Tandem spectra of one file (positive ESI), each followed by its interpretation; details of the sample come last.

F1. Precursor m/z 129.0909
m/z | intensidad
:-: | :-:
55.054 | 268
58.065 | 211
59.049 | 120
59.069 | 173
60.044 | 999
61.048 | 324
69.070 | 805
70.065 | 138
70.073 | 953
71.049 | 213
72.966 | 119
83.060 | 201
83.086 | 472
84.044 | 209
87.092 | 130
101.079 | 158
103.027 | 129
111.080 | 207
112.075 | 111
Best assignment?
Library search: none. No formula scored well. Mass differences fit CH2O2 to 83.086, C2H4O2 to 69.070. Small ions: 111.080 C7H11O+, 84.044 C4H6NO+, 83.086 C6H11+, 83.060 C4H7N2+, 71.049 C4H7O+, 70.065 C4H8N+, 69.070 C5H9+, 60.044 C2H6NO+, 59.049 C3H7O+, 58.065 C3H8N+, 55.054 C4H7+. Possible markers: 84.044 (glutamate or glutamine fragment). The spectrum may be mixed. Retention 3.2 min. CE 40.

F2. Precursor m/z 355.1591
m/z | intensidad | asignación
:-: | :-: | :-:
57.070 | 999 | C4H9+
67.054 | 183 | C5H7+
71.049 | 346 | C4H7O+
71.086 | 388 | C5H11+
73.047 | 845 | 
81.070 | 227 | C6H9+
83.049 | 248 | C5H7O+
85.101 | 203 | C6H13+
91.057 | 939 | 
95.085 | 260 | C7H11+
101.023 | 252 | C4H5O3+
101.060 | 164 | C5H9O2+
109.101 | 141 | C8H13+
127.112 | 552 | C8H15O+
155.143 | 336 | C10H19O+
201.076 | 453 | 
219.086 | 299 | C9H15O6+
232.990 | 79 | 
268.979 | 287 | 
285.009 | 836 | 
319.138 | 133 | C14H23O8+ loss of 2 H2O
337.149 | 558 | C14H25O9+ loss of H2O
Annotation?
Ion formula probably C14H27O10+. Another ion of the same compound would help confirm this. The spectrum may be mixed. Retention 3.2 min. CE 40.

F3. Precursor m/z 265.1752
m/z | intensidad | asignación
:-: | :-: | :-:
72.044 | 66 | C3H6NO+
78.888 | 36 | 
85.065 | 45 | C5H9O+
90.055 | 388 | C3H8NO2+
98.024 | 64 | C4H4NO2+
103.075 | 39 | 
116.034 | 81 | C4H6NO3+
124.075 | 52 | C7H10NO+
177.091 | 121 | 
184.097 | 114 | C9H14NO3+ loss of C2H11NO2
202.107 | 189 | C9H16NO4+ loss of C2H9NO
220.118 | 999 | C9H18NO5+ loss of C2H7N
226.044 | 52 | 
231.117 | 73 | 
Identity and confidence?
Likely formula C11H21NO5 ([M+NH4]+, ion C11H25N2O5+). Retention 3.2 min. CE 40.
Ranked candidates for C11H21NO5 [M+NH4]+: CCOC(=O)CCNC(=O)C(O)C(C)(C)CO, p=0.17 | CCOCC(C)(C)C(O)C(=O)NCCC(=O)O, p=0.04 | other, p=0.79

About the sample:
Instrument: Thermo Q Exactive HF-X Orbitrap
Study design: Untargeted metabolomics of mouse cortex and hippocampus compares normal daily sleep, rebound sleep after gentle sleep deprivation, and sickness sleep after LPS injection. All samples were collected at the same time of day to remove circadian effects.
Run details: run type: pooled QC; method: data-dependent MS/MS, positive mode; material: Brain; chromatography: HILIC; SeQuant ZIC- pHILIC (150 x 2.1mm,5um)
Dataset: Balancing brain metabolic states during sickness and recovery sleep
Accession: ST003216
